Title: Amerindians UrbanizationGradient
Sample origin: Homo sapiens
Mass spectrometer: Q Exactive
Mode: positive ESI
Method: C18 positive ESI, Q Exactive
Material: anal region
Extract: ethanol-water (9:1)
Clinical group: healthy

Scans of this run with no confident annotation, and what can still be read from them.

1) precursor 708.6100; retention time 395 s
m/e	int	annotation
57.0704	13.6	C4H9+
71.0860	13.1	C5H11+
81.0701	11.0	C6H9+
85.1013	8.8	C6H13+
87.0443	17.0	C4H7O2+
89.0599	18.8
95.0857	11.4	C7H11+
107.0858	7.0	C8H11+
121.1013	7.6
133.0863	9.3
135.1169	6.7	C10H15+
251.2370	20.5	C17H31O+
269.2475	100.0	C17H33O2+
297.2781	12.7	C19H37O2+
Which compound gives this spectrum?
Ion C43H82NO6+, likely [M+NH4]+ of C43H78O6; structure open. This scan alone may not settle the call.

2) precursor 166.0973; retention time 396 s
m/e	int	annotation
83.0607	20.0	C4H7N2+ (loss of C4H5NO)
107.0604	8.4	C6H7N2+ (loss of C2H5NO)
122.0714	59.1	C6H8N3+ (loss of C2H4O)
123.0666	5.0
124.0871	100.0	C6H10N3+ (loss of C2H2O)
125.0823	61.1
148.0871	8.2	C8H10N3+ (loss of H2O)
166.0978	36.3	precursor
Best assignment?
Ion C8H12N3O+, likely [M+H]+ of C8H11N3O; structure open.
Chance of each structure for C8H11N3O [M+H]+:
- N-[(2-methylpyrimidin-4-yl)methyl]acetamide, CC(=O)NCc1ccnc(C)n1, p=0.05
- CC(=O)Cc1cnc(C)nc1N (in silico), p=0.05
- Cc1ncc(CCC=O)c(N)n1 (in silico), p=0.03
- other, p=0.87

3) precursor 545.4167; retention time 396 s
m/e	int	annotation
233.1152	100.0	C12H18NaO3+
261.1460	15.9	C14H22NaO3+
545.4164	46.5	precursor
Best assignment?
Best ion formula, uncertain: C32H58NaO5+. This scan alone may not settle the call.

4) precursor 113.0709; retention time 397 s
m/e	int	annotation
54.0344	11.6	C3H4N+ (loss of C2H5NO)
70.0655	8.7	C4H8N+ (loss of HNCO)
71.0607	12.4	C3H7N2+ (loss of C2H2O)
83.0606	100.0	C4H7N2+ (loss of CH2O)
95.0605	5.0	C5H7N2+ (loss of H2O)
96.0809	6.7
113.0711	8.9	precursor
Best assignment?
Ion C5H9N2O+, likely [M+H]+ of C5H8N2O; structure open.

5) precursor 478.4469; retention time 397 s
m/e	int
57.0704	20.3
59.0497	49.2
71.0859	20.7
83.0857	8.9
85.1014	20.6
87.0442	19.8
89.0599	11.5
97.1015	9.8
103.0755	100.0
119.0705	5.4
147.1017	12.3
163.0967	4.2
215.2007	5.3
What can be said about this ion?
Small ions: 119.0705 C5H11O3+, 97.1015 C7H13+, 89.0599 C4H9O2+, 87.0442 C4H7O2+, 85.1014 C6H13+, 83.0857 C6H11+, 71.0859 C5H11+, 59.0497 C3H7O+, 57.0704 C4H9+.

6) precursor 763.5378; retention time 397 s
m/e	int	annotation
57.0340	19.8	C3H5O+
59.0497	100.0	C3H7O+
71.0859	8.8	C5H11+
81.0702	9.4	C6H9+
87.0441	16.6	C4H7O2+
95.0858	8.8	C7H11+
99.0805	8.7	C6H11O+
115.0756	12.8	C6H11O2+
117.0911	21.8	C6H13O2+
125.0964	10.4
175.1333	10.3	C9H19O3+
211.0947	14.2	C9H16NaO4+
227.1283	10.5	C12H19O4+
763.5411	24.3	precursor
What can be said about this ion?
Best ion formula, uncertain: C42H76NaO10+. Another ion of the same compound would help confirm this.

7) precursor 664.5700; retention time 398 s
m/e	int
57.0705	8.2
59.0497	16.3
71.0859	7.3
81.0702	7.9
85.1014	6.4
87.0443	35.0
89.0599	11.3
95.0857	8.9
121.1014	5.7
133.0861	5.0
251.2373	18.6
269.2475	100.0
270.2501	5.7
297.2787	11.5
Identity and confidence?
Small ions: 95.0857 C7H11+, 89.0599 C4H9O2+, 87.0443 C4H7O2+, 85.1014 C6H13+, 81.0702 C6H9+, 71.0859 C5H11+, 59.0497 C3H7O+, 57.0705 C4H9+. Ranked ion formulas (unconfirmed): C44H74NO3+, score 0.28.

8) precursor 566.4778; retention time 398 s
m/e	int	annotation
81.0701	26.1	C6H9+
95.0856	23.5	C7H11+
99.0441	68.3	C5H7O2+
101.0600	23.7	C5H9O2+
133.1015	32.6
175.1119	42.2	C12H15O+
193.1230	50.4	C12H17O2+
211.1331	68.1	C12H19O3+
281.2956	29.0
282.2784	100.0	C18H36NO+
299.3044	26.1
309.3266	27.9
310.3091	90.9	C20H40NO+
311.3135	30.8
Identity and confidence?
Best ion formula, uncertain: C34H64NO5+. This spectrum alone may not be enough to confirm it.
